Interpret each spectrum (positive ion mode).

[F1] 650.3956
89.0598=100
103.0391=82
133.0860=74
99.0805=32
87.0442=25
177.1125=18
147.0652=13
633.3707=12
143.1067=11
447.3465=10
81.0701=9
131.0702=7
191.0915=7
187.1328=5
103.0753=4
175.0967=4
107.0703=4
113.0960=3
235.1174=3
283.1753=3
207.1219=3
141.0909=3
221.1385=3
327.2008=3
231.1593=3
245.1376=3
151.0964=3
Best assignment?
Low-mass fragments fit 147.0652 C6H11O4+, 143.1067 C8H15O2+, 133.0860 C6H13O3+, 131.0702 C6H11O3+, 103.0391 C4H7O3+, 99.0805 C6H11O+, 89.0598 C4H9O2+, 87.0442 C4H7O2+, 81.0701 C6H9+. It comes off at 5.6 min.

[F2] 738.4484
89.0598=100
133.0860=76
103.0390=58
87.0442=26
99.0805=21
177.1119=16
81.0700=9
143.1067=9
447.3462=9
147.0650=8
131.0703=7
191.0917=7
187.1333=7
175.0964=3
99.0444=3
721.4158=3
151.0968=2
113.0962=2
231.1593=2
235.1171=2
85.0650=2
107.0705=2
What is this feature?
Low-mass fragments fit 147.0650 C6H11O4+, 143.1067 C8H15O2+, 133.0860 C6H13O3+, 131.0703 C6H11O3+, 103.0390 C4H7O3+, 99.0805 C6H11O+, 89.0598 C4H9O2+, 87.0442 C4H7O2+, 81.0700 C6H9+. It comes off at 5.9 min.

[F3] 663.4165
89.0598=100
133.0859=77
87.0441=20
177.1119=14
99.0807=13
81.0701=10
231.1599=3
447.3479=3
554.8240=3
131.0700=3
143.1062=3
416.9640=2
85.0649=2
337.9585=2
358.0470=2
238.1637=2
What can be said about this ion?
Low-mass fragments fit 133.0859 C6H13O3+, 99.0807 C6H11O+, 89.0598 C4H9O2+, 87.0441 C4H7O2+, 81.0701 C6H9+. It comes off at 5.8 min.

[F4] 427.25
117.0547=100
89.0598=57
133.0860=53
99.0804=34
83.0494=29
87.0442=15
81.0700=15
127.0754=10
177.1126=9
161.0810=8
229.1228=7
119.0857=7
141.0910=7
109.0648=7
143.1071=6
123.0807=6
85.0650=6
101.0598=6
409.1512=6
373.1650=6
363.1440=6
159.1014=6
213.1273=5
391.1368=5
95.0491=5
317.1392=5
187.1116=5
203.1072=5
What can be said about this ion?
Low-mass fragments fit 161.0810 C7H13O4+, 159.1014 C8H15O3+, 143.1071 C8H15O2+, 141.0910 C8H13O2+, 133.0860 C6H13O3+, 127.0754 C7H11O2+, 123.0807 C8H11O+, 119.0857 C9H11+, 117.0547 C5H9O3+, 109.0648 C7H9O+, 101.0598 C5H9O2+, 99.0804 C6H11O+, 95.0491 C6H7O+, 89.0598 C4H9O2+, 87.0442 C4H7O2+, 85.0650 C5H9O+, 83.0494 C5H7O+, 81.0700 C6H9+. It comes off at 5.7 min.

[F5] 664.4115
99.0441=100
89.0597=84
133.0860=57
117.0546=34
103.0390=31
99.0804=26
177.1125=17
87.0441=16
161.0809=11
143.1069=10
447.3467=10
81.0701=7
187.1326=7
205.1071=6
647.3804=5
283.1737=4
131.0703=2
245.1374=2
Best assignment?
Low-mass fragments fit 161.0809 C7H13O4+, 143.1069 C8H15O2+, 133.0860 C6H13O3+, 117.0546 C5H9O3+, 103.0390 C4H7O3+, 99.0804 C6H11O+, 99.0441 C5H7O2+, 89.0597 C4H9O2+, 87.0441 C4H7O2+, 81.0701 C6H9+. It comes off at 5.8 min.

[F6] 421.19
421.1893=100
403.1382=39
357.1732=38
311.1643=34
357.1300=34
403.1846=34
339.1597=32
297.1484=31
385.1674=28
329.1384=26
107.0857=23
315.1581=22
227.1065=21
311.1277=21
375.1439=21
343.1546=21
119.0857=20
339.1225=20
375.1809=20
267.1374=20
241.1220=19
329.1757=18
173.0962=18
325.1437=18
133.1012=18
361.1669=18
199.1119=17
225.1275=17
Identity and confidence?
Reads as metal adduct ion. Estimated probability 0.61. It comes off at 5.7 min.

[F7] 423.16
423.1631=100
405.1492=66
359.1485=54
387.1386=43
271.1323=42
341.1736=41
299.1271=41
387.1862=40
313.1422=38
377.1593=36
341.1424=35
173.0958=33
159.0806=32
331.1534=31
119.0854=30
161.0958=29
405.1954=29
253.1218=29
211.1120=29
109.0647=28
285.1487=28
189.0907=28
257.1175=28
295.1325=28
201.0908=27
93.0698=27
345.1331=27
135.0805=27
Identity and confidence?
Reads as metal adduct ion. Estimated probability 0.60. It comes off at 5.7 min.

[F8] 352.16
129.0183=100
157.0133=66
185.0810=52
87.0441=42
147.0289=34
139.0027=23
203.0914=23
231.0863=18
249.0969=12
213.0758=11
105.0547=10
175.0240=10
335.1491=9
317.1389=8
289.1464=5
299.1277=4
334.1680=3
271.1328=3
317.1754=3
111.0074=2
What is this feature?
Low-mass fragments fit 147.0289 C5H7O5+, 129.0183 C5H5O4+, 105.0547 C4H9O3+, 87.0441 C4H7O2+. It comes off at 5.9 min.

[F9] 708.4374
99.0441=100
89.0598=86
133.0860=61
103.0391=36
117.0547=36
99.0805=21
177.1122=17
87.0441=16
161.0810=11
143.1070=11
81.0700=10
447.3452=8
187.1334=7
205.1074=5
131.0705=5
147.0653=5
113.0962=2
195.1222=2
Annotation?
Low-mass fragments fit 161.0810 C7H13O4+, 143.1070 C8H15O2+, 133.0860 C6H13O3+, 131.0705 C6H11O3+, 117.0547 C5H9O3+, 103.0391 C4H7O3+, 99.0805 C6H11O+, 99.0441 C5H7O2+, 89.0598 C4H9O2+, 87.0441 C4H7O2+, 81.0700 C6H9+. It comes off at 6.0 min.

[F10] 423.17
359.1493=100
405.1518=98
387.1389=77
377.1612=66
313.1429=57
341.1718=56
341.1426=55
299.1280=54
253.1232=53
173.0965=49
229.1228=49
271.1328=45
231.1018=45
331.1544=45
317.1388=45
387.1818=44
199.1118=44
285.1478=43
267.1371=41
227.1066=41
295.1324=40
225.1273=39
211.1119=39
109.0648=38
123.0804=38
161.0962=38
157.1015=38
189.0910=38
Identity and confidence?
Reads as metal adduct ion. Estimated probability 0.59. It comes off at 5.6 min.

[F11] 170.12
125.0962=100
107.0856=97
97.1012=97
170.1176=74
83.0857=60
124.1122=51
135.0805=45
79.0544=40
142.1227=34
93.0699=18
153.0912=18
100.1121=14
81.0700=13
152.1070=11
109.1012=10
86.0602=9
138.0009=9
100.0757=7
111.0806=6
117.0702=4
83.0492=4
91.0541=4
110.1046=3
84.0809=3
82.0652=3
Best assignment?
Not annotated. It comes off at 5.7 min.

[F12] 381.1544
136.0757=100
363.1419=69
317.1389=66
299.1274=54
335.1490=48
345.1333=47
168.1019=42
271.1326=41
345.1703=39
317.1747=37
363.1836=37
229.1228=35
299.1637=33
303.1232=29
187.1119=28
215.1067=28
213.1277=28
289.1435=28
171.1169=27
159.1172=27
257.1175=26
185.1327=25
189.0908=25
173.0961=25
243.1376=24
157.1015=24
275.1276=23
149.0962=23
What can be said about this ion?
Low-mass fragments fit 171.1169 C13H15+, 168.1019 C9H14NO2+, 159.1172 C12H15+, 157.1015 C12H13+, 149.0962 C10H13O+, 136.0757 C8H10NO+. It comes off at 5.8 min.

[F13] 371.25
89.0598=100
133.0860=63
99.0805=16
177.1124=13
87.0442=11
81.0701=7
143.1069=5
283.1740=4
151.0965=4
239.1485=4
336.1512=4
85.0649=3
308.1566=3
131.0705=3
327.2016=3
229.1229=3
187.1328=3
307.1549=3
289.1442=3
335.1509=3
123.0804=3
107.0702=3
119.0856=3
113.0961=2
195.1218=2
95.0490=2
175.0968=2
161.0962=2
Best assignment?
Low-mass fragments fit 133.0860 C6H13O3+, 99.0805 C6H11O+, 89.0598 C4H9O2+, 87.0442 C4H7O2+, 81.0701 C6H9+. It comes off at 5.8 min.

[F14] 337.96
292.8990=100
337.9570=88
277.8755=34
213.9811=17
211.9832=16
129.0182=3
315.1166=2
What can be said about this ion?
Reads as inorganic or metal-containing ion. Estimated probability 0.80. It comes off at 5.7 min.

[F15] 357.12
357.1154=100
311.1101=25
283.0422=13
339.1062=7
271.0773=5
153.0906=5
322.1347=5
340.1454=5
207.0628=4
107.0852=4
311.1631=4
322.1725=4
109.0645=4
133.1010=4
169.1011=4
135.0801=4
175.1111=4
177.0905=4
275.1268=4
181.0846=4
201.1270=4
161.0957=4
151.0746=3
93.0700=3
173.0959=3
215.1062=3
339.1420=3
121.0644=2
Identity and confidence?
Low-mass fragments fit 169.1011 C13H13+, 161.0957 C11H13O+, 135.0801 C9H11O+, 133.1010 C10H13+, 121.0644 C8H9O+, 109.0645 C7H9O+, 107.0852 C8H11+, 93.0700 C7H9+. It comes off at 5.9 min.

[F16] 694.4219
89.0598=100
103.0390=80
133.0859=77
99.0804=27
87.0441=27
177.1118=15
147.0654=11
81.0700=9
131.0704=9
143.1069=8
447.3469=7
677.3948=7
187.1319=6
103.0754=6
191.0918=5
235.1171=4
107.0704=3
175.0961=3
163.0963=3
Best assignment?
Low-mass fragments fit 147.0654 C6H11O4+, 143.1069 C8H15O2+, 133.0859 C6H13O3+, 131.0704 C6H11O3+, 103.0754 C5H11O2+, 103.0390 C4H7O3+, 99.0804 C6H11O+, 89.0598 C4H9O2+, 87.0441 C4H7O2+, 81.0700 C6H9+. It comes off at 5.8 min.

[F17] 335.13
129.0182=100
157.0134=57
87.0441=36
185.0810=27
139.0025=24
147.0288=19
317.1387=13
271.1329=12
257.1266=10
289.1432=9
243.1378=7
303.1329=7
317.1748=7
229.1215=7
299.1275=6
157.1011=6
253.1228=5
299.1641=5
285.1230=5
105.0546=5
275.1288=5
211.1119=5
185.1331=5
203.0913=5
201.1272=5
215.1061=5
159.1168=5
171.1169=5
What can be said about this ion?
Low-mass fragments fit 157.1011 C12H13+, 129.0182 C5H5O4+, 105.0546 C4H9O3+, 87.0441 C4H7O2+. It comes off at 5.9 min.

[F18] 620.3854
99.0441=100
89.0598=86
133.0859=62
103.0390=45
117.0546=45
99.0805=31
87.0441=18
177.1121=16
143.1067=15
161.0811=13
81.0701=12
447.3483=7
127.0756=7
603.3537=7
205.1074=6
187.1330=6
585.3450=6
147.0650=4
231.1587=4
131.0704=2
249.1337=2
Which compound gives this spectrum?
Low-mass fragments fit 161.0811 C7H13O4+, 143.1067 C8H15O2+, 133.0859 C6H13O3+, 127.0756 C7H11O2+, 117.0546 C5H9O3+, 103.0390 C4H7O3+, 99.0805 C6H11O+, 99.0441 C5H7O2+, 89.0598 C4H9O2+, 87.0441 C4H7O2+, 81.0701 C6H9+. It comes off at 5.7 min.

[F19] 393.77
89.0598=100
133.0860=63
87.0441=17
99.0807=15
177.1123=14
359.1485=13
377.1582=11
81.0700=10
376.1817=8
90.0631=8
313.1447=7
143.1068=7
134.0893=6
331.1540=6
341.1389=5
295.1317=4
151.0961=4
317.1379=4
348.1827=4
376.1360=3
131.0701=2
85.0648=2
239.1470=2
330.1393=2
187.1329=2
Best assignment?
Low-mass fragments fit 143.1068 C8H15O2+, 133.0860 C6H13O3+, 99.0807 C6H11O+, 89.0598 C4H9O2+, 87.0441 C4H7O2+, 81.0700 C6H9+. It comes off at 5.9 min.

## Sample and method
Source given for the study: environmental samples
MS platform: Q Exactive
Preparation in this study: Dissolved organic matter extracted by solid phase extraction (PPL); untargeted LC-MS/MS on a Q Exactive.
Sample metadata: setting: coral reef incubation experiment; extract: solid phase extraction PPL; material: coral reef dissolved organic matter (PPL extract)
Data set: Coral reef DOM - REACTOME Hawaii 2017
